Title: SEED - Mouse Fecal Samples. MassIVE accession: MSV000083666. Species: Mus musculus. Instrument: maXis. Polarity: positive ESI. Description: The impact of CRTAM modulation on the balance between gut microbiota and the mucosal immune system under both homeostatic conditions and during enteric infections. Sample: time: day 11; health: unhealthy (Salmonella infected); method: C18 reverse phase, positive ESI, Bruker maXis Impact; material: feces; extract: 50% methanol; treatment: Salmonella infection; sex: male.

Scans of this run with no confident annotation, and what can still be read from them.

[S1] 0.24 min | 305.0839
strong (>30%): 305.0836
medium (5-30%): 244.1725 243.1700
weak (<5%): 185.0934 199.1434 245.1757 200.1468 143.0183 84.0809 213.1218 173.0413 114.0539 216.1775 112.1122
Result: Small ions: 114.0539 C5H8NO2+, 84.0809 C5H10N+.

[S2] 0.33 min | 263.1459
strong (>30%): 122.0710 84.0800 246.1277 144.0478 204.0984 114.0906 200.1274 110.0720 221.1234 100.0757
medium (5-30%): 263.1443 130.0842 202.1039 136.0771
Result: Best ion formula, uncertain: C8H19N6O4+. (p = 0.59).
Peaks: 84.0800 C5H10N+; 100.0757 C5H10NO+; 122.0710 C6H8N3+; 221.1234 C7H17N4O4+ loss of CH2N2; 263.1443 C8H19N6O4+ (precursor)
Candidates for C8H18N6O4 [M+H]+, with the chance of each: Streptidine, NC(N)=NC1C(O)C(O)C(O)C(N=C(N)N)C1O (48%); something else (52%)

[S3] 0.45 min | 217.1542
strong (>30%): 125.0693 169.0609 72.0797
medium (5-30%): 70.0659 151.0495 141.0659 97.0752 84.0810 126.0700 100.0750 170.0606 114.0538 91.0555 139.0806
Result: The ion is C10H21N2O3+. A better scan would help confirm this. Some main peaks are unassigned, so the spectrum may be mixed.

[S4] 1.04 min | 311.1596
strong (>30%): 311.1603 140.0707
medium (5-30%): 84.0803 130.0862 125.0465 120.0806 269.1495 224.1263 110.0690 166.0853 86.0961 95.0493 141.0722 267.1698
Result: Best ion formula, uncertain: C15H23N2O5+. This spectrum alone may not be enough to confirm it. (p = 0.73).
Peaks: 84.0803 C5H10N+; 86.0961 C5H12N+; 95.0493 C6H7O+; 120.0806 C8H10N+; 125.0465 C6H7NO2+•; 130.0862 C6H12NO2+; 140.0707 C7H10NO2+; 166.0853 C9H12NO2+; 224.1263 C12H18NO3+ loss of C3H5NO2; 267.1698 C14H23N2O3+ loss of CO2; 269.1495 C13H21N2O4+ loss of C2H2O; 311.1603 C15H23N2O5+ (precursor)

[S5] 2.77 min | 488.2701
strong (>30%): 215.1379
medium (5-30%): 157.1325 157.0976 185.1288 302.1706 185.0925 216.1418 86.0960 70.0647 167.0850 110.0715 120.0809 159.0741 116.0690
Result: Small ions: 120.0809 C8H10N+, 86.0960 C5H12N+, 70.0647 C4H8N+.

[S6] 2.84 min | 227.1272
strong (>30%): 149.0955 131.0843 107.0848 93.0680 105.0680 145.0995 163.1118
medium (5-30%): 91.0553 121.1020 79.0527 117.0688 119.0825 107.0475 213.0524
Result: C12H19O4+; most likely C12H18O4 as [M+H]+. No structure assigned. A better scan would help confirm this. (p = 0.87).
Peaks: 107.0848 C8H11+; 117.0688 C9H9+; 131.0843 C10H11+ loss of C2H8O4; 145.0995 C11H13+ loss of CH6O4; 149.0955 C10H13O+ loss of C2H6O3; 163.1118 C11H15O+ loss of CH2O2 + H2O
Candidates for C12H18O4 [M+H]+, with the chance of each: 12-hydroxyjasmonic acid, O=C(O)CC1CCC(=O)C1CC=CCCO (15%); 5-[4-(5-oxooxolan-2-yl)butyl]oxolan-2-one, O=C1CCC(CCCCC2CCC(=O)O2)O1 (9%); 3-(2-oxo-1-oxaspiro[4.5]decan-4-yl)propanoic acid, O=C(O)CCC1CC(=O)OC12CCCCC2 (3%); something else (73%)

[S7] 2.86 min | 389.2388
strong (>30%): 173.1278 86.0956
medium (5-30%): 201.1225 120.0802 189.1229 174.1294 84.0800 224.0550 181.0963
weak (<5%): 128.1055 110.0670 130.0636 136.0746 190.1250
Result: Best ion formula, uncertain: C17H33N4O6+. (p = 0.69).
Peaks: 84.0800 C5H10N+; 86.0956 C5H12N+; 120.0802 C8H10N+; 173.1278 C8H17N2O2+; 181.0963 C9H13N2O2+; 189.1229 C8H17N2O3+; 201.1225 C9H17N2O3+

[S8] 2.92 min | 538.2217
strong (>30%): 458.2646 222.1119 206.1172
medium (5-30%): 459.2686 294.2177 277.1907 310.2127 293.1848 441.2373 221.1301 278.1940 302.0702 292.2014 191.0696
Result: C25H36N3O8S+; most likely C25H35N3O8S as [M+H]+. No structure assigned. (p = 0.85).
Peaks: 191.0696 C11H11O3+; 206.1172 C12H16NO2+; 221.1301 C9H21N2O2S+; 222.1119 C12H16NO3+; 277.1907 C16H25N2O2+; 292.2014 C16H26N3O2+; 293.1848 C16H25N2O3+; 441.2373 C25H33N2O5+ loss of H3NO3S; 458.2646 C25H36N3O5+ loss of SO3
